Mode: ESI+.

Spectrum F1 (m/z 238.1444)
[x: 91.0538 height: 24; x: 109.0665 height: 40; x: 119.0838 height: 29; x: 134.0980 height: 30; x: 136.1124 height: 57 ann: C9H14N+; x: 137.0916 height: 49; x: 137.1158 height: 26; x: 148.0747 height: 81; x: 150.1290 height: 44; x: 151.1284 height: 30; x: 171.0158 height: 30; x: 178.1227 height: 720 ann: C11H16NO+; x: 179.1263 height: 95; x: 238.1445 height: 999 ann: C13H20NO3+ precursor]
Call: C13H20NO3+; most likely C13H19NO3 as [M+H]+. No structure assigned. This scan alone may not settle the call. RT 3.5 min.

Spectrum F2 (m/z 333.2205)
[x: 86.0960 height: 125 ann: C5H12N+; x: 91.0528 height: 192; x: 98.9852 height: 165; x: 115.9965 height: 134; x: 117.0677 height: 170; x: 136.0761 height: 999 ann: C8H10NO+; x: 143.0770 height: 174; x: 165.0558 height: 227 ann: C9H9O3+; x: 174.1319 height: 254; x: 176.9978 height: 152; x: 181.1322 height: 134; x: 182.0841 height: 285 ann: C12H10N2+•; x: 220.1332 height: 767 ann: C13H18NO2+; x: 331.1259 height: 205]
Call: C19H29N2O3+; most likely C19H28N2O3 as [M+H]+. No structure assigned. This scan alone may not settle the call. RT 3.8 min.

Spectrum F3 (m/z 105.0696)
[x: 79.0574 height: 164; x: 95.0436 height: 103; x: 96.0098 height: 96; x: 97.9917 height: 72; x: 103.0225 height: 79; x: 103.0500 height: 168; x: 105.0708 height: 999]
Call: Ion formula C8H9+; adduct and structure open. This scan alone may not settle the call. RT 3.5 min.

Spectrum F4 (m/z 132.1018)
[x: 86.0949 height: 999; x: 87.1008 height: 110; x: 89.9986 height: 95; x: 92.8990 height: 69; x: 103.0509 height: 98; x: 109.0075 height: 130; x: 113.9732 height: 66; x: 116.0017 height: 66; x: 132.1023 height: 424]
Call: Ion formula probably C6H14NO2+. This scan alone may not settle the call. RT 4.8 min.

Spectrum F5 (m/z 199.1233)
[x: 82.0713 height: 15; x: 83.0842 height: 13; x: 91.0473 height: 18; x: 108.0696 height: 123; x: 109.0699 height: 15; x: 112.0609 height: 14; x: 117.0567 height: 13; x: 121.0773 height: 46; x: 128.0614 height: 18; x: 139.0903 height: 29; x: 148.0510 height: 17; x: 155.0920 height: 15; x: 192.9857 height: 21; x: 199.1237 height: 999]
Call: Ion formula C13H15N2+; adduct and structure open. This scan alone may not settle the call. RT 3.4 min.

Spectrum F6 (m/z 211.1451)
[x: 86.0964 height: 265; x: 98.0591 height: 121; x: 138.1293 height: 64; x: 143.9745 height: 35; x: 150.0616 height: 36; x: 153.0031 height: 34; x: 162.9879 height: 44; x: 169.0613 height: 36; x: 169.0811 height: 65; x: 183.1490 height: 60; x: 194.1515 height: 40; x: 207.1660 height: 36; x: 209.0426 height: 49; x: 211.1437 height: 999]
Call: C11H19N2O2+; most likely C11H18N2O2 as [M+H]+. No structure assigned. RT 4.4 min.

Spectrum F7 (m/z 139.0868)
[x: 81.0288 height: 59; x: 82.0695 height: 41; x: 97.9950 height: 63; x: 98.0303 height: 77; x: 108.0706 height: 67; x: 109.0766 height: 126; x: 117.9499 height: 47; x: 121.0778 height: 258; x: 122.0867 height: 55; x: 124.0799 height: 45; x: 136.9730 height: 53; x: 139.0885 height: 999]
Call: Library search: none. No confident formula. Losses from the precursor: CH2O to 109.0766. Low-mass fragments fit 109.0766 C6H9N2+. RT 3.5 min.

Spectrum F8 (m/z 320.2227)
[x: 81.0719 height: 40; x: 95.0827 height: 31; x: 120.0819 height: 602 ann: C8H10N+; x: 121.0856 height: 59; x: 125.0299 height: 28; x: 155.1375 height: 58; x: 166.0863 height: 999 ann: C9H12NO2+; x: 167.0905 height: 177; x: 173.1263 height: 55; x: 194.0599 height: 37; x: 194.0955 height: 31; x: 202.1026 height: 28; x: 204.0553 height: 34; x: 253.1187 height: 29]
Call: Tentatively Phe-C10:0, CCCCCCCCCC(=O)NC(Cc1ccccc1)C(=O)O or a related isomer (C19H29NO3, [M+H]+). Likely class: Carboxylic acids and derivatives. This scan alone may not settle the call. RT 4.6 min.
Structure candidates for C19H29NO3 [M+H]+, most likely first: Phe-C10:0, CCCCCCCCCC(=O)NC(Cc1ccccc1)C(=O)O 0.19; 2-(3,7-dimethyloctanoylamino)-3-phenylpropanoic acid, CC(C)CCCC(C)CC(=O)NC(Cc1ccccc1)C(=O)O 0.04; something else 0.77

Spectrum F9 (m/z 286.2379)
[x: 86.0960 height: 550 ann: C5H12N+; x: 87.1023 height: 72; x: 110.0727 height: 42; x: 132.1030 height: 999 ann: C6H14NO2+; x: 133.1064 height: 49; x: 136.0723 height: 34; x: 140.9900 height: 62; x: 155.1452 height: 181; x: 181.0141 height: 39; x: 240.2348 height: 38; x: 245.0820 height: 42; x: 251.1481 height: 37; x: 268.2251 height: 68; x: 286.2408 height: 79 ann: C16H32NO3+ precursor]
Call: Tentatively Leu-C10:0, CCCCCCCCCC(=O)NC(CC(C)C)C(=O)O or a related isomer (C16H31NO3, [M+H]+). Likely class: Carboxylic acids and derivatives. This scan alone may not settle the call. RT 4.6 min.
Structure candidates for C16H31NO3 [M+H]+, most likely first: Leu-C10:0, CCCCCCCCCC(=O)NC(CC(C)C)C(=O)O 0.39; 2-(decanoylamino)hexanoic acid, CCCCCCCCCC(=O)NC(CCCC)C(=O)O 0.13; 2-(decanoylamino)-3-methylpentanoic acid, CCCCCCCCCC(=O)NC(C(=O)O)C(C)CC (in silico) 0.03; something else 0.45

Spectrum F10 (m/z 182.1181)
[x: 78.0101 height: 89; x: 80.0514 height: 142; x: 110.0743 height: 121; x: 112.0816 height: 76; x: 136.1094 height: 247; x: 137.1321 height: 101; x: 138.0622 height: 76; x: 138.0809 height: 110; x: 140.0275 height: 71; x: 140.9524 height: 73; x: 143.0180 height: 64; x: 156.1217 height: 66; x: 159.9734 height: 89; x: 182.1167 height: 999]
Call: Ion formula C10H16NO2+; adduct and structure open. RT 3.4 min.

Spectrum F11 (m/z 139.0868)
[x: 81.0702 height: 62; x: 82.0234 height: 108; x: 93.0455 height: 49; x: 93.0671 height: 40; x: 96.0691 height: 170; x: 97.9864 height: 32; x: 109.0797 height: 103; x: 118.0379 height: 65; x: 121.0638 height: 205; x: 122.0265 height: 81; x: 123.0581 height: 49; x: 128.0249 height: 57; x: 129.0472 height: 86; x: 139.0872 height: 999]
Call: Ion formula probably C7H11N2O+. RT 4.2 min.

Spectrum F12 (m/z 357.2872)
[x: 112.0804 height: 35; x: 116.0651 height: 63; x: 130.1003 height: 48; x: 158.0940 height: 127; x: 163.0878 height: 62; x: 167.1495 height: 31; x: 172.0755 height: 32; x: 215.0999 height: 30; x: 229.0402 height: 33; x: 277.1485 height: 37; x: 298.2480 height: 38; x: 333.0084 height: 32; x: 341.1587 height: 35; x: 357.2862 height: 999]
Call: Ion formula probably C18H37N4O3+. This scan alone may not settle the call. RT 3.5 min.

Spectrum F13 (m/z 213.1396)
[x: 81.0324 height: 15; x: 84.0419 height: 12; x: 84.9586 height: 16; x: 121.0775 height: 67; x: 122.0835 height: 434 ann: C7H10N2+•; x: 122.1445 height: 16; x: 123.0871 height: 77; x: 135.0872 height: 16; x: 143.9931 height: 16; x: 149.9285 height: 13; x: 168.1411 height: 13; x: 170.0998 height: 12; x: 177.0090 height: 14; x: 213.1383 height: 999 ann: C14H17N2+ precursor]
Call: C14H17N2+; most likely C14H16N2 as [M+H]+. No structure assigned. This scan alone may not settle the call. RT 3.6 min.

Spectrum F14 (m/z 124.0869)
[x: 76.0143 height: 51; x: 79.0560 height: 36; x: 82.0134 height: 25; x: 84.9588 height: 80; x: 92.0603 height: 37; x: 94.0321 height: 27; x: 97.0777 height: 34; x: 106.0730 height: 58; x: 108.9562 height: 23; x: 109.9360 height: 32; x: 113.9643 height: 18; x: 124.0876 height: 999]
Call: Ion formula probably C6H10N3+. This scan alone may not settle the call. RT 3.9 min.

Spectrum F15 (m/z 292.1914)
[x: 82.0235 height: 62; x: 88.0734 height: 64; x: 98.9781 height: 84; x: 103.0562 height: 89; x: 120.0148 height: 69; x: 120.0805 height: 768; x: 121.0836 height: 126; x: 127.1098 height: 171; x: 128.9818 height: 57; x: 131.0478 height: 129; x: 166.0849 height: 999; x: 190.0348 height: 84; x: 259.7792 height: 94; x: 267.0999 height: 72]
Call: Ion formula C17H26NO3+; adduct and structure open. This scan alone may not settle the call. RT 3.9 min.

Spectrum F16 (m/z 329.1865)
[x: 94.0294 height: 44 ann: C5H4NO+; x: 101.0714 height: 32; x: 116.0694 height: 32; x: 145.0513 height: 30; x: 148.0763 height: 853 ann: C9H10NO+; x: 149.0828 height: 58; x: 179.0053 height: 29; x: 208.0952 height: 624; x: 209.1035 height: 126 ann: C11H15NO3+•; x: 213.1544 height: 46; x: 215.0624 height: 35; x: 244.1422 height: 29; x: 265.0626 height: 33; x: 329.1876 height: 999 ann: C19H25N2O3+ precursor]
Call: C19H25N2O3+; most likely C19H24N2O3 as [M+H]+. No structure assigned. This scan alone may not settle the call. RT 3.6 min.
Structure candidates for C19H24N2O3 [M+H]+, most likely first: N-[2-(3,4-dimethoxyphenyl)ethyl]-4-(dimethylamino)benzamide, COc1ccc(CCNC(=O)c2ccc(N(C)C)cc2)cc1OC 0.04; COc1cccc(C(CNC(=O)c2ccc(N(C)C)cc2)OC)c1 0.04; COc1ccccc1C(CNC(=O)c1ccc(N(C)C)cc1)OC 0.03; something else 0.89

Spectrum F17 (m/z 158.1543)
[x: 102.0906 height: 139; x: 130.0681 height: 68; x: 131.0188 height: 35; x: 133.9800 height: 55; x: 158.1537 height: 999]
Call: C9H20NO+; most likely C9H19NO as [M+H]+. No structure assigned. RT 3.4 min.

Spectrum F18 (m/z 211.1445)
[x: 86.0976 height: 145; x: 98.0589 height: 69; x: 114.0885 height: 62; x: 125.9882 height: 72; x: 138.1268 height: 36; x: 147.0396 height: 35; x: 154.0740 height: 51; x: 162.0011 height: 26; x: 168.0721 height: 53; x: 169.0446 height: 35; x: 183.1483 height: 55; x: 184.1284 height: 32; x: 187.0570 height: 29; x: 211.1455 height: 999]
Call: Tentatively Cyclo(proline-leucine), CC(C)CC1NC(=O)C2CCCN2C1=O or a related isomer (C11H18N2O2, [M+H]+). RT 3.9 min.

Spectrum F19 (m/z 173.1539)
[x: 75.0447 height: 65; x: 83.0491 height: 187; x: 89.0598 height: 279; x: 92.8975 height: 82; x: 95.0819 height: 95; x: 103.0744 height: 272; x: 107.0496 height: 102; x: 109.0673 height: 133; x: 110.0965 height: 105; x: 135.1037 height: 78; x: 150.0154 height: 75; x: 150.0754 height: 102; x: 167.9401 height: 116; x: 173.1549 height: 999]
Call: C10H21O2+; most likely C10H20O2 as [M+H]+. No structure assigned. RT 4.4 min.

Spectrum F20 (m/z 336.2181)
[x: 121.0623 height: 50; x: 123.0441 height: 110 ann: C7H7O2+; x: 136.0759 height: 466 ann: C8H10NO+; x: 137.0795 height: 58; x: 143.9842 height: 50; x: 155.1478 height: 110; x: 164.0810 height: 58; x: 165.0580 height: 266 ann: C12H7N+•; x: 179.1030 height: 48; x: 182.0822 height: 999 ann: C9H12NO3+; x: 183.0832 height: 70; x: 226.7519 height: 53; x: 244.1648 height: 50; x: 275.1003 height: 53]
Call: Tentatively C10:0 N-Acyl Tyrosine, CCCCCCCCCC(=O)NC(Cc1ccc(O)cc1)C(=O)O or a related isomer (C19H29NO4, [M+H]+). This scan alone may not settle the call. RT 3.8 min.
Structure candidates for C19H29NO4 [M+H]+, most likely first: C10:0 N-Acyl Tyrosine, CCCCCCCCCC(=O)NC(Cc1ccc(O)cc1)C(=O)O 0.38; something else 0.62

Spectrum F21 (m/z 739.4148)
[x: 160.0482 height: 147; x: 178.0621 height: 363 ann: C8H8N3O2+; x: 183.1494 height: 138 ann: C10H19N2O+; x: 206.0559 height: 461 ann: C9H8N3O3+; x: 211.1445 height: 159 ann: C11H19N2O2+; x: 229.1558 height: 999 ann: C11H21N2O3+; x: 273.1359 height: 919 ann: C14H17N4O2+; x: 274.1367 height: 133; x: 301.1308 height: 513 ann: C15H17N4O3+; x: 398.1818 height: 543; x: 439.2943 height: 350; x: 440.2979 height: 122; x: 511.2686 height: 344; x: 512.2697 height: 131]
Call: C37H55N8O8+; most likely C37H54N8O8 as [M+H]+. No structure assigned. This scan alone may not settle the call. RT 3.4 min.

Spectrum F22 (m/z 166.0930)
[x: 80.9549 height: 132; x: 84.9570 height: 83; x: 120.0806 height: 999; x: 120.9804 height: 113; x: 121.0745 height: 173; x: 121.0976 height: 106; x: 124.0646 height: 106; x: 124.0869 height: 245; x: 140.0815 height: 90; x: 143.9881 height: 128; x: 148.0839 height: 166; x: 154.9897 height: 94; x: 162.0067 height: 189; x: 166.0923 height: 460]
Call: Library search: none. No confident formula. RT 4.5 min.

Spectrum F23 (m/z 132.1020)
[x: 86.0732 height: 110; x: 86.0965 height: 999 ann: C5H12N+; x: 87.0967 height: 47; x: 90.9032 height: 43; x: 93.0212 height: 108; x: 109.0795 height: 86; x: 114.0850 height: 49; x: 116.9868 height: 35; x: 132.1025 height: 590 ann: C6H14NO2+ precursor]
Call: Tentatively Leucine, CC(C)CC(N)C(=O)O or a related isomer (C6H13NO2, [M+H]+). Likely class: Carboxylic acids and derivatives. This scan alone may not settle the call. RT 4.2 min.
Structure candidates for C6H13NO2 [M+H]+, most likely first: Leucine, CC(C)CC(N)C(=O)O 0.57; Isoleucine, CCC(C)C(N)C(=O)O 0.06; something else 0.37

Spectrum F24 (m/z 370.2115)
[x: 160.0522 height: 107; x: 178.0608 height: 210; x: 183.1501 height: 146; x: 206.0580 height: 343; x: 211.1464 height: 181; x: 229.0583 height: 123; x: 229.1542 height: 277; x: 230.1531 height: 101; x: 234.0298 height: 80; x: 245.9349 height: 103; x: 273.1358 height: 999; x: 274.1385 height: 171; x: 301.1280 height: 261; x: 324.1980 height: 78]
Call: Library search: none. No confident formula. RT 3.4 min.

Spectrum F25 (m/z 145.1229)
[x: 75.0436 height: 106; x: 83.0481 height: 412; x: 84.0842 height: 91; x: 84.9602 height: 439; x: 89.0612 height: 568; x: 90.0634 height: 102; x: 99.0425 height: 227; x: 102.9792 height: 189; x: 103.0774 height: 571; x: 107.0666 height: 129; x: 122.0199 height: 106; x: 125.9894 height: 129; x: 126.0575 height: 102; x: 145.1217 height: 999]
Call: C8H17O2+; most likely C8H16O2 as [M+H]+. No structure assigned. Some main peaks are unassigned, so the spectrum may be mixed. RT 3.6 min.

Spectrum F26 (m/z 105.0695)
[x: 78.9649 height: 55; x: 79.0547 height: 317 ann: C6H7+; x: 80.0576 height: 83; x: 103.0590 height: 143; x: 105.0697 height: 999 ann: C8H9+ precursor]
Call: C8H9+; most likely C8H10O as [M+H-H2O]+. No structure assigned. This scan alone may not settle the call. RT 4.0 min.
Structure candidates, most likely first: 1-Phenylethanol, CC(O)c1ccccc1 as [M+H-H2O]+ 0.31; 4-Methylbenzyl alcohol, Cc1ccc(CO)cc1 as [M+H-H2O]+ 0.05; 1-ethenylcyclohexa-2,4-dien-1-ol, C=CC1(O)C=CC=CC1 as [M+H-H2O]+ 0.04; Styrene, C=Cc1ccccc1 as [M+H]+ 0.03; 4-methyl-6-methylidenecyclohexa-2,4-dien-1-ol, C=C1C=C(C)C=CC1O as [M+H-H2O]+ 0.03; something else 0.54

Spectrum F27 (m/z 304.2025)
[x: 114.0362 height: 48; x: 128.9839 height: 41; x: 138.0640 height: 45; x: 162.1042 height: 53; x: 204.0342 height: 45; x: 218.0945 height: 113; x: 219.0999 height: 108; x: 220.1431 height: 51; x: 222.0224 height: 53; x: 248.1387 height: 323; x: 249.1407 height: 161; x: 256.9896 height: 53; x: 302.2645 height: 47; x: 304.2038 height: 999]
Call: Ion formula probably C17H26N3O2+. This scan alone may not settle the call. RT 3.6 min.

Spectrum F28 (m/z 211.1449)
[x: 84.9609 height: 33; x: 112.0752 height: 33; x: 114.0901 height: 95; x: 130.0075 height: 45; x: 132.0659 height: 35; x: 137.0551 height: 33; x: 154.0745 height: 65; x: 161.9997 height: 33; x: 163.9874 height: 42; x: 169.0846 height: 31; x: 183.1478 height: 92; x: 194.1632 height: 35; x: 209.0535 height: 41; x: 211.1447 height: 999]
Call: C11H19N2O2+; most likely C11H18N2O2 as [M+H]+. No structure assigned. RT 5.0 min.

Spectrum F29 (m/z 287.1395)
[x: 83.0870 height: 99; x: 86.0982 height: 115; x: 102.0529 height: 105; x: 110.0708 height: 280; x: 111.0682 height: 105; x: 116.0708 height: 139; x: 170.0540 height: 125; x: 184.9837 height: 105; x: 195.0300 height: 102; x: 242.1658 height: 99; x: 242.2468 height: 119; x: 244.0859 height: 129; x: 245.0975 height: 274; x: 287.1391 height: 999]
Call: Ion formula probably C16H19N2O3+. RT 3.7 min.

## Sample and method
Organism: Escherichia coli
MS platform: maXis 4G
Study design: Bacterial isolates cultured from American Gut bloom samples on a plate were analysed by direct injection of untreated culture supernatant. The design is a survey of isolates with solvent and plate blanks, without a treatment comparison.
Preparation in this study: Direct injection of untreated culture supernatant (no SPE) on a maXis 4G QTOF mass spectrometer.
Extract: untreated, no SPE
Method: direct injection, maXis 4G
Material: culture supernatant
Setting: American Gut bloom isolates
Study: AMG Bloom Attack untreated supernatant
